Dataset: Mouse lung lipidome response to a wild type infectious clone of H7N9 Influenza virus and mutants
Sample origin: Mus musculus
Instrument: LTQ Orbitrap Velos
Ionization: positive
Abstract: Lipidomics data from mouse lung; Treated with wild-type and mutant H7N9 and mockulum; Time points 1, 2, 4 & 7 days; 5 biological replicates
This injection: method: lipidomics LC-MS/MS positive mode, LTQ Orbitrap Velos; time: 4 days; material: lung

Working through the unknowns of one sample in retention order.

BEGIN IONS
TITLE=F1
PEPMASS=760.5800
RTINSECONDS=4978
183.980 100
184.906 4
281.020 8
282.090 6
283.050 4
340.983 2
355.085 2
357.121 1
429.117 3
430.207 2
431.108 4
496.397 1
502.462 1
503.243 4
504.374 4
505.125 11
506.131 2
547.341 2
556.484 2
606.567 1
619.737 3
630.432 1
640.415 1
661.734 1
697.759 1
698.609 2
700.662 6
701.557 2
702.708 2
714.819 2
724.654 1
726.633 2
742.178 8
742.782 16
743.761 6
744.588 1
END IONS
Ion formula probably C42H83NO8P+. A better scan would help confirm this.

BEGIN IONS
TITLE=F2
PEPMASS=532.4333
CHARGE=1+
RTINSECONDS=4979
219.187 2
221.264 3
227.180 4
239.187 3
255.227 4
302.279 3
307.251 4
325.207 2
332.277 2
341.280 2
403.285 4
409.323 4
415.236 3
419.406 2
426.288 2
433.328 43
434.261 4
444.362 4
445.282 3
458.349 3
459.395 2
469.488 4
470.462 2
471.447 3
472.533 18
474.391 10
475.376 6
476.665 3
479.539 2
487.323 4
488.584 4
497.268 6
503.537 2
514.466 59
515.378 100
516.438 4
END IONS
Ion formula probably C33H58NO4+. A better scan would help confirm this. Some main peaks are unassigned, so the spectrum may be mixed.

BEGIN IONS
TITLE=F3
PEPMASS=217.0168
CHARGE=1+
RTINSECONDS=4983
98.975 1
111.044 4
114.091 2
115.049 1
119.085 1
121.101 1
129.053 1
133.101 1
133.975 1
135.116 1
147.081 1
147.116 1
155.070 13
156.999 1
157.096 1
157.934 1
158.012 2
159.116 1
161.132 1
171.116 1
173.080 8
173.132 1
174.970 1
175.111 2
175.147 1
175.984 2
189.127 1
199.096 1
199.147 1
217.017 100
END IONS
Precursor loses C3H6 to 174.970. Fragments with one fitting formula: 111.044 C6H7O2+. No formula scored well. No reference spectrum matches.

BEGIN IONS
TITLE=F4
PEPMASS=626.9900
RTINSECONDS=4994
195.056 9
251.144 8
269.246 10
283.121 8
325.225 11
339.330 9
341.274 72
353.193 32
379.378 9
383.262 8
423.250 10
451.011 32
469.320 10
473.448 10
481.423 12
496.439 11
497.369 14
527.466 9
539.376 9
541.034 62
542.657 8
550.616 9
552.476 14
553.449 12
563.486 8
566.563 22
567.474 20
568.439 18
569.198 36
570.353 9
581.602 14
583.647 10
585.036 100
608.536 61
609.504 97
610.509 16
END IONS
Likely inorganic or metal-containing ion. A better scan would help confirm this.

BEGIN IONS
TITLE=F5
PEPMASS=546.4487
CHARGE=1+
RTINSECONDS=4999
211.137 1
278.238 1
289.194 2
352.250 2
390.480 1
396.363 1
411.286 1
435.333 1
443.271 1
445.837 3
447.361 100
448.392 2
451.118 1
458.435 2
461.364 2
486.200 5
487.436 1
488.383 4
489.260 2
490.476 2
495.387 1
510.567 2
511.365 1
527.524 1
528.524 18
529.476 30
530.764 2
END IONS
Ion formula probably C34H60NO4+. A better scan would help confirm this.
Peak formulas, by exact mass: 447.361: C32H47O+

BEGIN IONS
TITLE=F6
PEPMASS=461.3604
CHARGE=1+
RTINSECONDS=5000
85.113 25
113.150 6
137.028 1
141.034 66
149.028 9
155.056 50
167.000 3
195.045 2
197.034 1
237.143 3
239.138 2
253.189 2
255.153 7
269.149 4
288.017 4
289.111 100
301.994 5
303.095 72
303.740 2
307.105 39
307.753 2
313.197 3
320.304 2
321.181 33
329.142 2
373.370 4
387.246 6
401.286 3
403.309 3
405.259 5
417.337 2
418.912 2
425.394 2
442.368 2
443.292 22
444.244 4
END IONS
Ion formula C29H49O4+; adduct and structure open. A better scan would help confirm this. Some main peaks are unassigned, so the spectrum may be mixed.

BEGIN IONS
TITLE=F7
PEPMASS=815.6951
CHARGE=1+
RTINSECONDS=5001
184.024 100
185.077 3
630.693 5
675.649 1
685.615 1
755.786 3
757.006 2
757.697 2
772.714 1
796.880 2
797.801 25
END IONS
Ion formula probably C47H96N2O6P+. A better scan would help confirm this.

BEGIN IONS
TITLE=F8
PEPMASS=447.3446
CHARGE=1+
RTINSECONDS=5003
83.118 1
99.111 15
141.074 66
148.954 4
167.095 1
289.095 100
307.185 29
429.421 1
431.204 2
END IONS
Ion formula probably C28H47O4+. Some main peaks are unassigned, so the spectrum may be mixed.

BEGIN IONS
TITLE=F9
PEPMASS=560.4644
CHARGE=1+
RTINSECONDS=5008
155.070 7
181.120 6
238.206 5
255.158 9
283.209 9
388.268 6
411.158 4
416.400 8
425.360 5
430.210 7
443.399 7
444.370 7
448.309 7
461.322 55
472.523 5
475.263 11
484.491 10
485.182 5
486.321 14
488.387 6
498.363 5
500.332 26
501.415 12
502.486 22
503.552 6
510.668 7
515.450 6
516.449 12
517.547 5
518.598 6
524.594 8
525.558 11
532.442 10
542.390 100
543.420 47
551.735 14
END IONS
Ion formula C35H62NO4+; adduct and structure open. A better scan would help confirm this. Some main peaks are unassigned, so the spectrum may be mixed.

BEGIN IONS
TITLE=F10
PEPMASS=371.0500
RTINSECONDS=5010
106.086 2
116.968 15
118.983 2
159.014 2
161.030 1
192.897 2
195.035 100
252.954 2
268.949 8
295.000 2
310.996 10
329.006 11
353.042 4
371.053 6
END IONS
Tentative formulas, best first: C15H16FN2O4S2+ 0.33. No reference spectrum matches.

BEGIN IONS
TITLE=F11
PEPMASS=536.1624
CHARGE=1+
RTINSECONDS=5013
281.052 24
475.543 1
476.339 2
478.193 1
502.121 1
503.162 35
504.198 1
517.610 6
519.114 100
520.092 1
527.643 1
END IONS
Likely siloxane background ion. A better scan would help confirm this.

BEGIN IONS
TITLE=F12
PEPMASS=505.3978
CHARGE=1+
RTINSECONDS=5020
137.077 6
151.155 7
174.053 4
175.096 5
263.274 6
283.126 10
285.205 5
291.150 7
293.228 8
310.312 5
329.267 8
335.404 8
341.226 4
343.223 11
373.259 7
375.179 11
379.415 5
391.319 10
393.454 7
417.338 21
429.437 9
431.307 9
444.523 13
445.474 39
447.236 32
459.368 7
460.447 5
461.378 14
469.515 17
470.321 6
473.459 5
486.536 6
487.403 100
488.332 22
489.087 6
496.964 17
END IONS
Ion formula probably C30H53N2O4+. A better scan would help confirm this. Some main peaks are unassigned, so the spectrum may be mixed.

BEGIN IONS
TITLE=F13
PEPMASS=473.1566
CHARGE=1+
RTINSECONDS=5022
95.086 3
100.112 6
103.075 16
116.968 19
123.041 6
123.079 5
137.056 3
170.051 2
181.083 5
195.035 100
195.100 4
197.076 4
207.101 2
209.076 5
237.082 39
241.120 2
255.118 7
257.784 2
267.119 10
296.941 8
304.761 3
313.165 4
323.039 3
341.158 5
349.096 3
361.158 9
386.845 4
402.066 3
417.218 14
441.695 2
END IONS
Fragments with one fitting formula: 103.075 C5H11O2+, 100.112 C6H14N+. No formula scored well. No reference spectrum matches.

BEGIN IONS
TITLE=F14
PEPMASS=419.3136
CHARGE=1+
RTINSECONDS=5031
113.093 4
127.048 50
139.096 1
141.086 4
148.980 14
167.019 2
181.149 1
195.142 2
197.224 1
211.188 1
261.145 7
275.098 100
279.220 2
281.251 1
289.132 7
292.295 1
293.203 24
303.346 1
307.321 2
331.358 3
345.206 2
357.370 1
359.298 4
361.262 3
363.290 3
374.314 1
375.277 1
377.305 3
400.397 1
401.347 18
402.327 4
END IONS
Ion formula C26H43O4+; adduct and structure open. A better scan would help confirm this. Some main peaks are unassigned, so the spectrum may be mixed.

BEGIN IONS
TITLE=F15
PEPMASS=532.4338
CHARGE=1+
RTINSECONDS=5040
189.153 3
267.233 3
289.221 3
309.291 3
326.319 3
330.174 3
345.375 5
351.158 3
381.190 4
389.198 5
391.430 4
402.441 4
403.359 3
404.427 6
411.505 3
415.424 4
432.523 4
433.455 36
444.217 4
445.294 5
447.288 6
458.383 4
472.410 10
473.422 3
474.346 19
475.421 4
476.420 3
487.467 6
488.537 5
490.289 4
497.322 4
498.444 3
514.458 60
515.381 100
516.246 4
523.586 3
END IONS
Ion formula probably C33H58NO4+. Some main peaks are unassigned, so the spectrum may be mixed.

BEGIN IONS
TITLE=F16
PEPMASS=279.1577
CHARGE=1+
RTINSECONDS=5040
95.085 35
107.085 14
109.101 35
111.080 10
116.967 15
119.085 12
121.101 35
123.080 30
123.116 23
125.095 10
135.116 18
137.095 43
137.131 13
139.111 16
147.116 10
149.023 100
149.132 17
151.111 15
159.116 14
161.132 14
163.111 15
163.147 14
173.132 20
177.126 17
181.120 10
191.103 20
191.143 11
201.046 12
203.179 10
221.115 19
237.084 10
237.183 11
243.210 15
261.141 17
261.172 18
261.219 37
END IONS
Ion C16H23O4+, likely [M+H]+ of C16H22O4; structure open.
Peak formulas, by exact mass: 177.126: C12H17O+; 173.132: C13H17+; 163.147: C12H19+; 163.111: C11H15O+; 161.132: C12H17+; 159.116: C12H15+; 151.111: C10H15O+; 149.132: C11H17+; 149.023: C8H5O3+; 147.116: C11H15+; 139.111: C9H15O+; 137.131: C10H17+; 137.095: C9H13O+; 135.116: C10H15+; 125.095: C8H13O+; 123.116: C9H15+; 123.080: C8H11O+; 121.101: C9H13+; 119.085: C9H11+; 111.080: C7H11O+; 109.101: C8H13+; 107.085: C8H11+; 95.085: C7H11+
